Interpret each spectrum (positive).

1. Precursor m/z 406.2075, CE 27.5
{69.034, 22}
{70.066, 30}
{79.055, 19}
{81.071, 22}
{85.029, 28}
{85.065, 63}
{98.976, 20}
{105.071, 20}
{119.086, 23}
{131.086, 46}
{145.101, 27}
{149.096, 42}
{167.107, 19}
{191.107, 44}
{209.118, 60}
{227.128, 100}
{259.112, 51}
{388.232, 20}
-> Tentative composition C18H32NO9+. The call may need more than this one scan. Estimated probability 0.60.
Assigned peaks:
227.128 C12H19O4+ (loss of C6H13NO5)
209.118 C12H17O3+ (loss of C6H15NO6)
191.107 C12H15O2+
167.107 C10H15O2+
149.096 C10H13O+
145.101 C11H13+
131.086 C10H11+
119.086 C9H11+
105.071 C8H9+
85.065 C5H9O+
85.029 C4H5O2+
81.071 C6H9+
79.055 C6H7+
69.034 C4H5O+

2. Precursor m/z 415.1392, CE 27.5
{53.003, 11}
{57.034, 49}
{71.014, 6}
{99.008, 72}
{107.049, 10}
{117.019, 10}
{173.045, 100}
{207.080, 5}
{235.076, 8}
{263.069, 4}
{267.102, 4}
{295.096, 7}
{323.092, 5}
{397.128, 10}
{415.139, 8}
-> Tentative composition C22H23O8+. Estimated probability 0.76.
Assigned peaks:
415.139 C22H23O8+ precursor
323.092 C19H15O5+ (loss of C3H8O3)
235.076 C16H11O2+ (loss of C6H12O6)
207.080 C15H11O+
173.045 C7H9O5+
117.019 C4H5O4+
107.049 C7H7O+
99.008 C4H3O3+
71.014 C3H3O2+
57.034 C3H5O+
53.003 C3HO+

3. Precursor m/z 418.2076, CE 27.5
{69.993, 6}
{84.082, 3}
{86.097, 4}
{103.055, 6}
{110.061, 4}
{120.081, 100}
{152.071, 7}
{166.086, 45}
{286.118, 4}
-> Fragments with one fitting formula: 152.071 C8H10NO2+, 120.081 C8H10N+, 103.055 C8H7+. Often a marker: 120.081 (phenylalanine immonium); isomers are possible. No confident formula. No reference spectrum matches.

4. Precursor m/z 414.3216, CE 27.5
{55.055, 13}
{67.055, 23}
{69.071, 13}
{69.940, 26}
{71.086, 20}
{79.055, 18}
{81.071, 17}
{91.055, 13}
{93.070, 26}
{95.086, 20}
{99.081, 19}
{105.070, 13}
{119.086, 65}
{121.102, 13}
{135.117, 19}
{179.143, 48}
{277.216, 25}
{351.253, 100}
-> Likely formula C23H40O5 ([M+NH4]+, ion C23H44NO5+). Estimated probability 0.85.
Assigned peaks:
351.253 C21H35O4+ (loss of C2H9NO)
179.143 C12H19O+
135.117 C10H15+
121.102 C9H13+
119.086 C9H11+
105.070 C8H9+
99.081 C6H11O+
95.086 C7H11+
93.070 C7H9+
91.055 C7H7+
81.071 C6H9+
79.055 C6H7+
71.086 C5H11+
69.071 C5H9+
67.055 C5H7+
55.055 C4H7+

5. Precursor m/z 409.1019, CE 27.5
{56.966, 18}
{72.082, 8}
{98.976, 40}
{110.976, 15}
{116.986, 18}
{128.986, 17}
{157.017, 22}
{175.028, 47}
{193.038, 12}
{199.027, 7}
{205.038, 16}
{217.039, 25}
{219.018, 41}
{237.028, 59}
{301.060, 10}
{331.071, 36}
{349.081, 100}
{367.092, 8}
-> Losses from the precursor: C2H4O2 to 349.081. No confident formula. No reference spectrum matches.

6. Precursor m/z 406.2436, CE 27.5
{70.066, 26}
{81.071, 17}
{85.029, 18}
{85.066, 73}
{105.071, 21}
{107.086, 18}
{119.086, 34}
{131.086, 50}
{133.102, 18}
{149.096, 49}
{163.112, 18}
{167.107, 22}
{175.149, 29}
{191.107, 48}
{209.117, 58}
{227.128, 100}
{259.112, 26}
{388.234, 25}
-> Tentative composition C19H36NO8+. Estimated probability 0.84.
Assigned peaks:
388.234 C19H34NO7+ (loss of H2O)
227.128 C12H19O4+ (loss of C7H17NO4)
209.117 C12H17O3+ (loss of C7H19NO5)
191.107 C12H15O2+
175.149 C13H19+
167.107 C10H15O2+
163.112 C11H15O+
149.096 C10H13O+
133.102 C10H13+
131.086 C10H11+
119.086 C9H11+
107.086 C8H11+
105.071 C8H9+
85.066 C5H9O+
85.029 C4H5O2+
81.071 C6H9+

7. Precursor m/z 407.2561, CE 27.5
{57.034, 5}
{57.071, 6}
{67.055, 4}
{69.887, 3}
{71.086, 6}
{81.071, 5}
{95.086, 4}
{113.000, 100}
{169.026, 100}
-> Likely formula C20H39O6P ([M+H]+, ion C20H40O6P+). Estimated probability 0.81.
Possible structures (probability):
CCCCCCCCCCCCCCCC(=O)OCC1COP(=O)(OC)O1 as [M+H]+ (in silico) (16%)
CCCCCCCCCCCCCCCC(=O)OCC(O)COP(=O)(O)OC as [M+H-H2O]+ (9%)
other (75%)
Assigned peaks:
169.026 C4H10O5P+
113.000 CH6O4P+
95.086 C7H11+
81.071 C6H9+
71.086 C5H11+
57.071 C4H9+
57.034 C3H5O+

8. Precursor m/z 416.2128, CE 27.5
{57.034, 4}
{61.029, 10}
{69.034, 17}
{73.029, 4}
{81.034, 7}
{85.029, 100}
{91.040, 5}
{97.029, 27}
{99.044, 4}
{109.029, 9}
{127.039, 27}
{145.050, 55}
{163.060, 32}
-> Tentatively CCCCOC1OC(CO)C(OC2OC(CO)C(O)C(O)C2O)C(O)C1O or a related isomer (C16H30O11, [M+NH4]+). Estimated probability 0.52.
Possible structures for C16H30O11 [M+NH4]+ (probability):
CCCCOC1OC(CO)C(OC2OC(CO)C(O)C(O)C2O)C(O)C1O (34%)
other (66%)
Assigned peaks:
163.060 C6H11O5+
145.050 C6H9O4+
127.039 C6H7O3+
109.029 C6H5O2+
99.044 C5H7O2+
97.029 C5H5O2+
91.040 C3H7O3+
85.029 C4H5O2+
81.034 C5H5O+
69.034 C4H5O+
61.029 C2H5O2+

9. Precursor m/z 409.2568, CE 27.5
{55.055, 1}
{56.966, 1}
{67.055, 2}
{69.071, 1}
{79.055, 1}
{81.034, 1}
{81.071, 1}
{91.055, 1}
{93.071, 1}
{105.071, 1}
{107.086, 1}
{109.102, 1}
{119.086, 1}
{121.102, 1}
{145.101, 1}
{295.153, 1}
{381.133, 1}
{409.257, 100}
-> Likely formula C21H38O6 ([M+Na]+, ion C21H38NaO6+). Estimated probability 0.87.
Assigned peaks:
409.257 C21H38NaO6+ precursor
295.153 C14H24NaO5+ (loss of C7H14O)
145.101 C11H13+
121.102 C9H13+
119.086 C9H11+
109.102 C8H13+
107.086 C8H11+
105.071 C8H9+
93.071 C7H9+
91.055 C7H7+
81.071 C6H9+
81.034 C5H5O+
79.055 C6H7+
69.071 C5H9+
67.055 C5H7+
55.055 C4H7+

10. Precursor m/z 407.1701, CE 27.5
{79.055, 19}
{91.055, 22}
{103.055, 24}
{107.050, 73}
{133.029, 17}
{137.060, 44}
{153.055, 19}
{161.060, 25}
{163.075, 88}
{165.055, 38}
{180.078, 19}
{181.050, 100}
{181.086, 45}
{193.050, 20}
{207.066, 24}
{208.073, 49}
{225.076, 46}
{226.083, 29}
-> Tentatively COc1cc(CCCO)ccc1OC(CO)C(=O)c1cc(OC)c(O)c(OC)c1 or a related isomer (C21H26O8, [M+H]+). Estimated probability 0.51.
Possible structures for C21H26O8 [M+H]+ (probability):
COc1cc(CCCO)ccc1OC(CO)C(=O)c1cc(OC)c(O)c(OC)c1 (38%)
other (62%)
Assigned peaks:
226.083 C11H14O5+•
225.076 C11H13O5+ (loss of C10H14O3)
208.073 C11H12O4+•
207.066 C11H11O4+
193.050 C10H9O4+
181.086 C10H13O3+
181.050 C9H9O4+
180.078 C10H12O3+•
165.055 C9H9O3+
163.075 C10H11O2+
161.060 C10H9O2+
153.055 C8H9O3+
137.060 C8H9O2+
133.029 C8H5O2+
107.050 C7H7O+
103.055 C8H7+
91.055 C7H7+
79.055 C6H7+

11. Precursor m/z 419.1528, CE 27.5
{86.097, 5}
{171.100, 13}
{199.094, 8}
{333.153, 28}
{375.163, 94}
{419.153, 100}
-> Likely formula C16H28O11 ([M+Na]+, ion C16H28NaO11+). Estimated probability 0.85.
Assigned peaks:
419.153 C16H28NaO11+ precursor
375.163 C15H28NaO9+ (loss of CO2)
333.153 C13H26NaO8+ (loss of C3H2O3)
199.094 C8H16NaO4+
171.100 C7H16NaO3+

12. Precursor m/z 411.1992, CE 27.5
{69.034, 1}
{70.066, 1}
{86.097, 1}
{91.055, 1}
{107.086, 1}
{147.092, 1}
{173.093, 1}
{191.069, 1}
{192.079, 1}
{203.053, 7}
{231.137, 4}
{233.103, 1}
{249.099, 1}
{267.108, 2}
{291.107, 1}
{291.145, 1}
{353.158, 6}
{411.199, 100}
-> Losses from the precursor: C6H12O6 to 231.137. Fragments with one fitting formula: 147.092 C9H11N2+, 107.086 C8H11+, 91.055 C7H7+. No confident formula. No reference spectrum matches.

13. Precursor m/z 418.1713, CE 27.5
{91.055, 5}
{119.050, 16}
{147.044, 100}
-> [M+NH4]+ of C18H24O10; probably Regaloside A, O=C(C=Cc1ccc(O)cc1)OCC(O)COC1OC(CO)C(O)C(O)C1O or a near isomer. Likely class: Glycerolipids. Estimated probability 0.83.
Possible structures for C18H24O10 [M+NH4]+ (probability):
Regaloside A, O=C(C=Cc1ccc(O)cc1)OCC(O)COC1OC(CO)C(O)C(O)C1O (33%)
O=C(C=Cc1cccc(O)c1)OCC(O)COC1OC(CO)C(O)C(O)C1O (9%)
Regaloside H, O=C(C=Cc1ccc(O)cc1)OC(CO)COC1OC(CO)C(O)C(O)C1O (4%)
other (54%)
Assigned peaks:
147.044 C9H7O2+
119.050 C8H7O+
91.055 C7H7+

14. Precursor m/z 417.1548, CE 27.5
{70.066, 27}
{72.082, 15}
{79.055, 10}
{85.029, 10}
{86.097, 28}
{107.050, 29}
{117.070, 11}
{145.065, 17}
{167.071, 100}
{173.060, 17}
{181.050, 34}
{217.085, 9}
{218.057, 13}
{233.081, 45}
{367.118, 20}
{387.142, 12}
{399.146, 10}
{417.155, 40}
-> Fragments with one fitting formula: 117.070 C9H9+, 107.050 C7H7O+, 86.097 C5H12N+. Often a marker: 86.097 (leucine or isoleucine immonium); isomers are possible. No confident formula. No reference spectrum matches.

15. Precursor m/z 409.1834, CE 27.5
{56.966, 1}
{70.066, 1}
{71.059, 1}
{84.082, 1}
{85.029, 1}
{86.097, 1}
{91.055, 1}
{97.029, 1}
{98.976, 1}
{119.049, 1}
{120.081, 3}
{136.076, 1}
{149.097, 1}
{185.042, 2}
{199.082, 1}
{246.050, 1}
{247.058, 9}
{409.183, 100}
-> Fragments with one fitting formula: 136.076 C8H10NO+, 120.081 C8H10N+, 97.029 C5H5O2+, 86.097 C5H12N+. Often a marker: 120.081 (phenylalanine immonium); isomers are possible. No confident formula. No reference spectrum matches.

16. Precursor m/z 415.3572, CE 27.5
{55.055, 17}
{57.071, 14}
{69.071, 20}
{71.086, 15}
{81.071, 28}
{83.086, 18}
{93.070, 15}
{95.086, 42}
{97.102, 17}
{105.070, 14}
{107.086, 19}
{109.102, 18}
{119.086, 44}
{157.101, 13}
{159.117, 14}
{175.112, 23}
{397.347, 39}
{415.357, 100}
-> Likely formula C28H46O2 ([M+H]+, ion C28H47O2+). Likely class: Steroids and steroid derivatives. Estimated probability 0.84.
Possible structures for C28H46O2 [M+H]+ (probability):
7-Ketocampesterol, CC(C)C(C)CCC(C)C1CCC2C3C(=O)C=C4CC(O)CCC4(C)C3CCC12C (12%)
CC(C)C(C)CCC(C)C1CCC2C3C(C=O)=C4CC(O)CCC4(C)C3CCC12C (10%)
5a-Campestan-3,6-dion, CC(C)C(C)CCC(C)C1CCC2C3CC(=O)C4CC(=O)CCC4(C)C3CCC12C (4%)
CCC(CCCC1CCC2C3C(=O)C=C4CC(O)CCC4(C)C3CCC12C)C(C)C (4%)
CC(CCCC(C)(C)C)C1CCC2C3C(=O)C=C4CC(O)CCC4(C)C3CCC12C (3%)
other (67%)
Assigned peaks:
415.357 C28H47O2+ precursor
397.347 C28H45O+ (loss of H2O)
175.112 C12H15O+
159.117 C12H15+
157.101 C12H13+
119.086 C9H11+
109.102 C8H13+
107.086 C8H11+
105.070 C8H9+
97.102 C7H13+
95.086 C7H11+
93.070 C7H9+
83.086 C6H11+
81.071 C6H9+
71.086 C5H11+
69.071 C5H9+
57.071 C4H9+
55.055 C4H7+

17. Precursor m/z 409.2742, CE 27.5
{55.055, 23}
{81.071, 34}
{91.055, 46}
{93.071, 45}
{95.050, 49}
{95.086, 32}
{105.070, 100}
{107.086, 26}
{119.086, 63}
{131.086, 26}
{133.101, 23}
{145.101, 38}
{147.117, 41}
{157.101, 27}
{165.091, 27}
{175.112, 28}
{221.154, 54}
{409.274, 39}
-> Likely formula C27H36O3 ([M+H]+, ion C27H37O3+). Estimated probability 0.81.
Possible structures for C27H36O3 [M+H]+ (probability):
Apo-10'-violaxanthal, CC(C=CC=O)=CC=CC=C(C)C=CC=C(C)C=CC12OC1(C)CC(O)CC2(C)C (23%)
CC(C=CC=O)=CC=CC=C(C)C=CC=C(C)C1C=C2C(C)(C)CC(O)CC2(C)O1 (in silico) (5%)
CC(=O)CCCC(C)(C)C(=O)C=CC(C)=CC=CC(C)=CC=CC=C(C)C=CC=O (3%)
other (69%)
Assigned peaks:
409.274 C27H37O3+ precursor
221.154 C14H21O2+ (loss of C13H16O)
175.112 C12H15O+
165.091 C10H13O2+
157.101 C12H13+
147.117 C11H15+
145.101 C11H13+
133.101 C10H13+
131.086 C10H11+
119.086 C9H11+
107.086 C8H11+
105.070 C8H9+
95.086 C7H11+
95.050 C6H7O+
93.071 C7H9+
91.055 C7H7+
81.071 C6H9+
55.055 C4H7+

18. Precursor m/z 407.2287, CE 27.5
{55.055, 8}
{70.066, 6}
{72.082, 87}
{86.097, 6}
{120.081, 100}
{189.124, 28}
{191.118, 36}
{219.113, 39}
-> Likely formula C20H30N4O5 ([M+H]+, ion C20H31N4O5+). Likely class: Polypeptides. Estimated probability 0.91.
Possible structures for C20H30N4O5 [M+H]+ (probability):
CCC(C)C(NC(=O)CNC(=O)C(Cc1ccccc1)NC(=O)C(C)N)C(=O)O (in silico) (10%)
CC(C)CC(NC(=O)CNC(=O)C(Cc1ccccc1)NC(=O)C(C)N)C(=O)O (in silico) (3%)
other (87%)
Assigned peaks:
219.113 C12H15N2O2+ (loss of C8H16N2O3)
191.118 C11H15N2O+
189.124 C8H17N2O3+
120.081 C8H10N+
86.097 C5H12N+
72.082 C4H10N+
70.066 C4H8N+
55.055 C4H7+

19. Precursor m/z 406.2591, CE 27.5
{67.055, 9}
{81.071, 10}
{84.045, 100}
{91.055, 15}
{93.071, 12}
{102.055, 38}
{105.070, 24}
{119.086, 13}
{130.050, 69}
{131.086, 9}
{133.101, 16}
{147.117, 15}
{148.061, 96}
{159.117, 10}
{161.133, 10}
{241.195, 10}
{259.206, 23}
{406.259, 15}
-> Likely formula C23H35NO5 ([M+H]+, ion C23H36NO5+). Likely class: Carboxylic acids and derivatives. Estimated probability 0.80.
Assigned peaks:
406.259 C23H36NO5+ precursor
259.206 C18H27O+ (loss of C5H9NO4)
241.195 C18H25+ (loss of C5H11NO5)
161.133 C12H17+
159.117 C12H15+
148.061 C5H10NO4+
147.117 C11H15+
133.101 C10H13+
131.086 C10H11+
130.050 C5H8NO3+
119.086 C9H11+
105.070 C8H9+
102.055 C4H8NO2+
93.071 C7H9+
91.055 C7H7+
84.045 C4H6NO+
81.071 C6H9+
67.055 C5H7+

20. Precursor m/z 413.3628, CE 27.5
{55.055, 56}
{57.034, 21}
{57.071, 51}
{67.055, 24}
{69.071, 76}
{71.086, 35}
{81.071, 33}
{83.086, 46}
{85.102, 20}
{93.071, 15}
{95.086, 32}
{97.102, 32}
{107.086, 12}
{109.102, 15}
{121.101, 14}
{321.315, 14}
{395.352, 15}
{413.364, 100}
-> Ion formula C25H49O4+; adduct and structure open. Estimated probability 1.00.
Assigned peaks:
413.364 C25H49O4+ precursor
395.352 C25H47O3+ (loss of H2O)
321.315 C22H41O+ (loss of C3H8O3)
121.101 C9H13+
109.102 C8H13+
107.086 C8H11+
97.102 C7H13+
95.086 C7H11+
93.071 C7H9+
85.102 C6H13+
83.086 C6H11+
81.071 C6H9+
71.086 C5H11+
69.071 C5H9+
67.055 C5H7+
57.071 C4H9+
57.034 C3H5O+
55.055 C4H7+

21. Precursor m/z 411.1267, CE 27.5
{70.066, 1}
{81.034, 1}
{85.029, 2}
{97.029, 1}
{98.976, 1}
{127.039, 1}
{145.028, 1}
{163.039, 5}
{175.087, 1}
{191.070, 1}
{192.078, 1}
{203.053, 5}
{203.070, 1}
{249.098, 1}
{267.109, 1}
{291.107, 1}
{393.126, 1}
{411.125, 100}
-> Fragments with one fitting formula: 97.029 C5H5O2+, 85.029 C4H5O2+, 81.034 C5H5O+. No confident formula. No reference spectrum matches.

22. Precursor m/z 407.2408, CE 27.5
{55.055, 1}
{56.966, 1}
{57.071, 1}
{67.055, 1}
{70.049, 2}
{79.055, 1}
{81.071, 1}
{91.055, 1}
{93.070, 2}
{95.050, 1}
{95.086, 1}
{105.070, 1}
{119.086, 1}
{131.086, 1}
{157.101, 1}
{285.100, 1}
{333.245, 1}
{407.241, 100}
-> Tentative composition C21H36NaO6+. Estimated probability 0.80.
Assigned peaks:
407.241 C21H36NaO6+ precursor
157.101 C12H13+
131.086 C10H11+
119.086 C9H11+
105.070 C8H9+
95.086 C7H11+
95.050 C6H7O+
93.070 C7H9+
91.055 C7H7+
81.071 C6H9+
79.055 C6H7+
67.055 C5H7+
57.071 C4H9+
55.055 C4H7+

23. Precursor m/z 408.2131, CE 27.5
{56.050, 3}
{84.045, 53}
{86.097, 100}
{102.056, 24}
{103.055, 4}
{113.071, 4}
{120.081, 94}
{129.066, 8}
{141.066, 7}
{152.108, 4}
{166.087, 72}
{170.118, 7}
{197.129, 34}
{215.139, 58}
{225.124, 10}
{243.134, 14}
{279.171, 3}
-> Tentatively Glu-Ile-Phe, CCC(C)C(NC(=O)C(N)CCC(=O)O)C(=O)NC(Cc1ccccc1)C(=O)O or a related isomer (C20H29N3O6, [M+H]+). Likely class: Polypeptides. Estimated probability 0.53.
Possible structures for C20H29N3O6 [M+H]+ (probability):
Glu-Leu-Phe, CC(C)CC(NC(=O)C(N)CCC(=O)O)C(=O)NC(Cc1ccccc1)C(=O)O (30%)
Glu-Ile-Phe, CCC(C)C(NC(=O)C(N)CCC(=O)O)C(=O)NC(Cc1ccccc1)C(=O)O (28%)
other (42%)
Assigned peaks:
243.134 C11H19N2O4+ (loss of C9H11NO2)
225.124 C11H17N2O3+ (loss of C9H13NO3)
215.139 C10H19N2O3+ (loss of C10H11NO3)
197.129 C10H17N2O2+
170.118 C9H16NO2+
166.087 C9H12NO2+
141.066 C6H9N2O2+
129.066 C5H9N2O2+
120.081 C8H10N+
102.056 C4H8NO2+
86.097 C5H12N+
84.045 C4H6NO+

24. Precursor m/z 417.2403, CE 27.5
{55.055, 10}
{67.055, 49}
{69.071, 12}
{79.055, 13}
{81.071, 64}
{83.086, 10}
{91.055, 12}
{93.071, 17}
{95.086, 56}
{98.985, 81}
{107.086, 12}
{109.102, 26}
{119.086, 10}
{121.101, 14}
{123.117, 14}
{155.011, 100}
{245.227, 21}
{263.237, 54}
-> Tentative composition C21H38O6P+. Estimated probability 0.64.
Possible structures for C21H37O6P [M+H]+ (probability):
CPA(18:2(9Z,12Z)/0:0), CCCCCC=CCC=CCCCCCCCC(=O)OCC1COP(=O)(O)O1 (43%)
other (57%)
Assigned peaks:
263.237 C18H31O+ (loss of C3H7O5P)
245.227 C18H29+ (loss of C3H9O6P)
155.011 C3H8O5P+
123.117 C9H15+
121.101 C9H13+
119.086 C9H11+
109.102 C8H13+
107.086 C8H11+
98.985 H4O4P+
95.086 C7H11+
93.071 C7H9+
91.055 C7H7+
83.086 C6H11+
81.071 C6H9+
79.055 C6H7+
69.071 C5H9+
67.055 C5H7+
55.055 C4H7+

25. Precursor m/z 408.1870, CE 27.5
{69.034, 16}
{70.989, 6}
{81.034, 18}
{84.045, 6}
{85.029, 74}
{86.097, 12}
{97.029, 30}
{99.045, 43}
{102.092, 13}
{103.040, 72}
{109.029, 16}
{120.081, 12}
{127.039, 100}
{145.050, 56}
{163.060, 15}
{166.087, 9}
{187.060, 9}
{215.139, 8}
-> Likely formula C17H26O10 ([M+NH4]+, ion C17H30NO10+). Estimated probability 0.80.
Assigned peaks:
187.060 C8H11O5+
166.087 C9H12NO2+
163.060 C6H11O5+
145.050 C6H9O4+
127.039 C6H7O3+
109.029 C6H5O2+
103.040 C4H7O3+
99.045 C5H7O2+
97.029 C5H5O2+
85.029 C4H5O2+
81.034 C5H5O+
69.034 C4H5O+

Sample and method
Study organism: Juncus setchuensis
Mass spectrometer: Q Exactive
Data set: Reference metabolome of Juncus setchuensis, several tissues, redundant spectra removed
